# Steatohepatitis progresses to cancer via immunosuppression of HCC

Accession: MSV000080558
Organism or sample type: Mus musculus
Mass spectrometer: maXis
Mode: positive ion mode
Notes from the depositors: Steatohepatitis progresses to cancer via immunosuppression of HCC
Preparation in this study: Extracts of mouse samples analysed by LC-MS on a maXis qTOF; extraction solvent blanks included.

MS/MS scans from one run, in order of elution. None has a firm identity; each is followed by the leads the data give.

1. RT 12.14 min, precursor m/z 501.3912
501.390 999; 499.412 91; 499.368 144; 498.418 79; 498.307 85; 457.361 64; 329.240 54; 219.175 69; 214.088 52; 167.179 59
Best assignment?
Fragments with one fitting formula: 167.179 C12H23+. No confident formula. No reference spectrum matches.

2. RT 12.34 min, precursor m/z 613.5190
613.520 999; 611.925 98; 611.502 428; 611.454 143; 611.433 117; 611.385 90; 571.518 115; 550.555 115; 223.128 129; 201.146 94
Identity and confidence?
No confident formula. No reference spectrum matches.

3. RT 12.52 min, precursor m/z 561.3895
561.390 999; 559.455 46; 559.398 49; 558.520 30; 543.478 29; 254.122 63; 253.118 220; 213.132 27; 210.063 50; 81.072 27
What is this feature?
Tentative composition C30H58O7P+. (p = 0.57).
Assigned peaks: 253.118: C10H22O5P+ | 561.390: precursor

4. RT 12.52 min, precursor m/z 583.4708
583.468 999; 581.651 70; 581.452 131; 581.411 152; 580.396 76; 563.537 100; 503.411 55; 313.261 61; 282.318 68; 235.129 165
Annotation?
Tentative composition C36H64NaO4+. This ion alone may not settle the call.

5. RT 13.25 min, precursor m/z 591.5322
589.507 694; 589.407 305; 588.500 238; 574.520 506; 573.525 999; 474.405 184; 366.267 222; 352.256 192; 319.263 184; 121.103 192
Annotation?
The ion is C38H71O4+. Some main peaks are unassigned, so the spectrum may be mixed.

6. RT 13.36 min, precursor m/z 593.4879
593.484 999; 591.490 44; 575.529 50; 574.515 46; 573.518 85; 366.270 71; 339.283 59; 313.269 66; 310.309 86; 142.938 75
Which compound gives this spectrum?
No confident formula. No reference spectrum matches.

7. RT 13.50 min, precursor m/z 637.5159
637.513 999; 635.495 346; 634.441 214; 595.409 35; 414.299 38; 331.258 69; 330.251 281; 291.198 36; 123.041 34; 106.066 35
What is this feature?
Fragments with one fitting formula: 106.066 C7H8N+. No confident formula. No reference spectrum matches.

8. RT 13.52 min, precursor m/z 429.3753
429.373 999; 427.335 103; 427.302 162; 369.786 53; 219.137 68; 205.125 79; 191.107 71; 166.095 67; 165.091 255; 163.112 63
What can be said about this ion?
Fragments with one fitting formula: 165.091 C10H13O2+, 163.112 C11H15O+. No confident formula. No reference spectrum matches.

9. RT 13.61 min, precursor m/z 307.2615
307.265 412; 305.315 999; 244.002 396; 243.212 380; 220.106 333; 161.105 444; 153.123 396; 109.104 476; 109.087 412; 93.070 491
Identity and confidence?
Tentative composition C20H35O2+. This scan alone may not settle the call. Some main peaks are unassigned, so the spectrum may be mixed.

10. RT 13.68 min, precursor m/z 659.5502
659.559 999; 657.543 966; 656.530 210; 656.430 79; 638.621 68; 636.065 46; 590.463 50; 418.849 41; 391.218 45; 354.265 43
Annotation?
Likely inorganic or metal-containing ion. This scan alone may not settle the call. (p = 0.76)

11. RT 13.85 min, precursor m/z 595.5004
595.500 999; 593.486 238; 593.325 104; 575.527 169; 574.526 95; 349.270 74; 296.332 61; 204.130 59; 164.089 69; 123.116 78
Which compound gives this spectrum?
Fragments with one fitting formula: 123.116 C9H15+. No confident formula. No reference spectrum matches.

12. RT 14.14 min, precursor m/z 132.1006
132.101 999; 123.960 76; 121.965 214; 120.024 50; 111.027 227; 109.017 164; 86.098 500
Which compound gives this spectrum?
The ion is C6H14NO2+. This scan alone may not settle the call.

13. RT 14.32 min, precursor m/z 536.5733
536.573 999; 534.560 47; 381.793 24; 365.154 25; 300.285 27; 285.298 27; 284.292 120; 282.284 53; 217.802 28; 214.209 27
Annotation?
Tentative composition C36H74NO+.

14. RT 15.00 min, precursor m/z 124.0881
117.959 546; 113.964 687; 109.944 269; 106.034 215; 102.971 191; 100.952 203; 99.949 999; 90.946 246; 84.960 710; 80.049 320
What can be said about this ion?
Fragments with one fitting formula: 80.049 C5H6N+. No confident formula. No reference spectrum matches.
